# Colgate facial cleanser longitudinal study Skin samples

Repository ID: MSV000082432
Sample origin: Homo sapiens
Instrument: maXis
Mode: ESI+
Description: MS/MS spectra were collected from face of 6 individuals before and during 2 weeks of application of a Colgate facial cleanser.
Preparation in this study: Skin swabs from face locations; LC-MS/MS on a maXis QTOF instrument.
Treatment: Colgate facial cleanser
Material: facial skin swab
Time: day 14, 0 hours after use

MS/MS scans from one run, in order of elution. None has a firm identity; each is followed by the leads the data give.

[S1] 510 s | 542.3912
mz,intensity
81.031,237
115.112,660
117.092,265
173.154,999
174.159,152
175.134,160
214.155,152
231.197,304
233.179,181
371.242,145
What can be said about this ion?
By mass alone: 117.092 C6H13O2+.

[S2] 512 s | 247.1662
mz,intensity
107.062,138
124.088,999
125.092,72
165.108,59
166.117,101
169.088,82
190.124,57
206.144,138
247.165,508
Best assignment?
Ion formula C12H19N6+; adduct and structure open. A better scan would help confirm this.
Fragment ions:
m/z 124.088 C6H10N3+
m/z 247.165 C12H19N6+ (precursor)

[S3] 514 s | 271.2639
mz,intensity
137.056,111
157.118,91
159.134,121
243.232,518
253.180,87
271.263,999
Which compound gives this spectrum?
Ion C17H35O2+, likely [M+H]+ of C17H34O2; structure open. Class: Fatty Acyls.
Fragment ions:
m/z 243.232 C15H31O2+ (C2H4 lost)
m/z 271.263 C17H35O2+ (precursor)
Ranked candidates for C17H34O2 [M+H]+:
Ethyl pentadecanoate, CCCCCCCCCCCCCCC(=O)OCC (0.44)
octyl nonanoate, CCCCCCCCOC(=O)CCCCCCCC (0.04)
octyl 7-methyloctanoate, CCCCCCCCOC(=O)CCCCCC(C)C (0.03)
something else (0.49)

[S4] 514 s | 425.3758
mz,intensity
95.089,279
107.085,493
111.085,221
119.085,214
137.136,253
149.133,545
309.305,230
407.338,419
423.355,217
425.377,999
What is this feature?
Ion formula C30H49O+; adduct and structure open. A better scan would help confirm this. Much of the strong signal is not assigned to this ion.

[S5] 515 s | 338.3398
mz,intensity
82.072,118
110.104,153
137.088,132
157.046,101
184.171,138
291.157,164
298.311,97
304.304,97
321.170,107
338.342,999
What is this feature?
Ion formula probably C22H44NO+. A better scan would help confirm this.

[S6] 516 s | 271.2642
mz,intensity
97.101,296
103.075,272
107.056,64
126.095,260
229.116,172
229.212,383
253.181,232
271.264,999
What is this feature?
Ion formula probably C17H35O2+.

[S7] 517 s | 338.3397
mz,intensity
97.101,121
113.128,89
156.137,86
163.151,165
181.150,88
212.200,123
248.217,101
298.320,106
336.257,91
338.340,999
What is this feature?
Ion formula C22H44NO+; adduct and structure open. A better scan would help confirm this.

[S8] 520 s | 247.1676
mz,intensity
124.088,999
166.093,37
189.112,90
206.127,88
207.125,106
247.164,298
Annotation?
Ion formula probably C12H19N6+. A better scan would help confirm this.
Fragment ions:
m/z 124.088 C6H10N3+
m/z 189.112 C10H13N4+ (C2H6N2 lost)
m/z 247.164 C12H19N6+ (precursor)

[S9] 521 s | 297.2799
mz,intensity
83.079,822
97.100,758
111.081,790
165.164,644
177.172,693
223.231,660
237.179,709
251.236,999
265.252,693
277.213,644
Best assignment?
Ion formula C19H37O2+; adduct and structure open. A better scan would help confirm this.

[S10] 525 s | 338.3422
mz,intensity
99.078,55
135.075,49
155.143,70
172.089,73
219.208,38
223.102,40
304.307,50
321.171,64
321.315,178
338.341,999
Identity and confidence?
Ion formula probably C22H44NO+.

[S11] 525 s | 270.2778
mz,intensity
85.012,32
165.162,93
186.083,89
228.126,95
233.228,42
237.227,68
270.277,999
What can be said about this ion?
Ion formula probably C17H36NO+. A better scan would help confirm this.

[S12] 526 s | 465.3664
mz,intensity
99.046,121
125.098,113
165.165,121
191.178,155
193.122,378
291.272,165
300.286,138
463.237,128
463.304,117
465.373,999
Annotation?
Ion formula probably C30H50NaO2+. This ion alone may not settle the call.

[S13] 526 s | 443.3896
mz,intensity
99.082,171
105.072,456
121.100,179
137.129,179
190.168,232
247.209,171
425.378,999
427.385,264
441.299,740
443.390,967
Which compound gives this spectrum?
Ion formula C30H51O2+; adduct and structure open. A better scan would help confirm this.

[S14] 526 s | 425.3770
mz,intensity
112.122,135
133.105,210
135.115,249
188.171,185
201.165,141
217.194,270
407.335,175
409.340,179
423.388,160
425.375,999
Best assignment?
Ion formula probably C30H49O+. Much of the strong signal is not assigned to this ion.

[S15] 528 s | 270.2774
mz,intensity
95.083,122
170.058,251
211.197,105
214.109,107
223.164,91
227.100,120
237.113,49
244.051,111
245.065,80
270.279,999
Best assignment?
Ion formula probably C17H36NO+. A better scan would help confirm this.
